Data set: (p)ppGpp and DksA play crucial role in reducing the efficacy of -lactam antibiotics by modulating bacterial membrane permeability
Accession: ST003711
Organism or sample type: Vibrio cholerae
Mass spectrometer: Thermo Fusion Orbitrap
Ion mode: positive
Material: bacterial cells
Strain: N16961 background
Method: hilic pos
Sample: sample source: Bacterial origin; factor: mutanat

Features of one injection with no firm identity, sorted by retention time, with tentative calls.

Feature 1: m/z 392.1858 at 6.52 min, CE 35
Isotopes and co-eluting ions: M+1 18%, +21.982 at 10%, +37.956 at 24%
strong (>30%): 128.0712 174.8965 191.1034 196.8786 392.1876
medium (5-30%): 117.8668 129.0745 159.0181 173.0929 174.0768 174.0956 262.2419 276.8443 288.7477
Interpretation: Tentative composition C15H27N4O8+. The selected precursor is its M+1 isotope peak.

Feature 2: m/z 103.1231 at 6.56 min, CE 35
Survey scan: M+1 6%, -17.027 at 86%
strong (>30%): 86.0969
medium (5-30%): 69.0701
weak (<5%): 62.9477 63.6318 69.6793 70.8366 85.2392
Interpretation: Ion C5H15N2+, likely [M+H]+ of C5H14N2; structure open. Likely class: Organonitrogen compounds. (p = 0.83).
Peak assignments: 86.0969 C5H12N+ (NH3 lost)
Possible structures for C5H14N2 [M+H]+ (probability): Cadaverine, NCCCCCN: 37%; Dimethylaminopropylamine, CN(C)CCCN: 9%; N'-methyl-N'-propan-2-ylmethanediamine, CC(C)N(C)CN: 6%; something else: 48%

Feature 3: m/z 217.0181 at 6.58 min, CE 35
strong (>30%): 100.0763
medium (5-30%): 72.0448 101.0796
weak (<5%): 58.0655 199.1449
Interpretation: No annotation. The spectrum may be mixed.

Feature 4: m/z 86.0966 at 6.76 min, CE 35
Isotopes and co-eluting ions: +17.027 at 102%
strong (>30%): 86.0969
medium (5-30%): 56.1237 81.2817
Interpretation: Ion formula C5H12N+; adduct and structure open. Another ion of the same compound would help confirm this.

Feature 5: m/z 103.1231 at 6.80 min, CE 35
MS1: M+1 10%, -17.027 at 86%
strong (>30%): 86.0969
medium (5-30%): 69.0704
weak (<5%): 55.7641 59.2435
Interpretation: Tentatively Cadaverine, NCCCCCN or a related isomer (C5H14N2, [M+H]+). Likely class: Organonitrogen compounds. (p = 0.59).
Peak assignments: 86.0969 C5H12N+ (NH3 lost)
Possible structures for C5H14N2 [M+H]+ (probability): Cadaverine, NCCCCCN: 45%; something else: 55%

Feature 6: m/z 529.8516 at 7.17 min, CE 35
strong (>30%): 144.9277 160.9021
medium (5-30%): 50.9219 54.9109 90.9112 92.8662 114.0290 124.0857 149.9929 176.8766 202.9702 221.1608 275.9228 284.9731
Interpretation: Reads as inorganic or metal-containing ion. (p = 0.65)

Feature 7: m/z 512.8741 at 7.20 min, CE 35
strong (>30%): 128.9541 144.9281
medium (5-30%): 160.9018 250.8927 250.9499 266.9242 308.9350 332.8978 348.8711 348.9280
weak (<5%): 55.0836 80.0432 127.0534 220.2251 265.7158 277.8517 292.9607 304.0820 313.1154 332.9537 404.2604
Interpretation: Reads as inorganic or metal-containing ion. (p = 0.80) The spectrum may be mixed.

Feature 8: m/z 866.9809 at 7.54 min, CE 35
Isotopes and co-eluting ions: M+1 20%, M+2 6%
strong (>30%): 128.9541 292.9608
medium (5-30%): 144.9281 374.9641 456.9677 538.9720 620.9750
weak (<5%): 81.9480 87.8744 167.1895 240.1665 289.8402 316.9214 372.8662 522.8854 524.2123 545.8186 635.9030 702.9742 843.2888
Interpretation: Likely salt cluster ion: C16H26N2O23Na11+. (p = 0.75)

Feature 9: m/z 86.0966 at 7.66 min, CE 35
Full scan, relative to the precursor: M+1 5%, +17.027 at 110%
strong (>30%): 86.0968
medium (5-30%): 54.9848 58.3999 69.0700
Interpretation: Ion formula C5H12N+; adduct and structure open. A better scan would help confirm this.

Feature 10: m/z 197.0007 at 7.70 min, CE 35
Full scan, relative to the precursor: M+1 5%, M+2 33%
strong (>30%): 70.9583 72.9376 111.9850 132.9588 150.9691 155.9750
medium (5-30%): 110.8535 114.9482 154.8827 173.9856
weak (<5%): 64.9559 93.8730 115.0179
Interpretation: Reads as inorganic or metal-containing ion. (p = 0.80)

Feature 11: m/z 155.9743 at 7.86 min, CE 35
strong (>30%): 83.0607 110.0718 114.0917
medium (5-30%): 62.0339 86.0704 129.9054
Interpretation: No confident match or formula.

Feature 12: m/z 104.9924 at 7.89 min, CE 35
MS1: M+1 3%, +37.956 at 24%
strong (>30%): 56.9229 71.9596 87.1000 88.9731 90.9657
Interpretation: Reads as inorganic or metal-containing ion. (p = 0.65)

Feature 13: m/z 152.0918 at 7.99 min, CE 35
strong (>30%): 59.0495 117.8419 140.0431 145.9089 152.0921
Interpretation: Tentative composition C5H14NO4+.

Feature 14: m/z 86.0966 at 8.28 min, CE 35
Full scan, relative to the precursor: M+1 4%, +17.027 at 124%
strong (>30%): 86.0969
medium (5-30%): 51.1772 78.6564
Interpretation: Tentative composition C5H12N+. A better scan would help confirm this.

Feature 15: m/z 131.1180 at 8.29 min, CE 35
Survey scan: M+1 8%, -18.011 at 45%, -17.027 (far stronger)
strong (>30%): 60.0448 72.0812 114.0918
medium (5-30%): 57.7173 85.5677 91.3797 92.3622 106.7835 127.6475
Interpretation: Ion C6H15N2O+, likely [M+H]+ of C6H14N2O; structure open. Likely class: Carboxylic acids and derivatives. (p = 0.99).
Peak assignments: 60.0448 C2H6NO+ (C4H9N lost); 72.0812 C4H10N+ (C2H5NO lost); 114.0918 C6H12NO+ (NH3 lost)
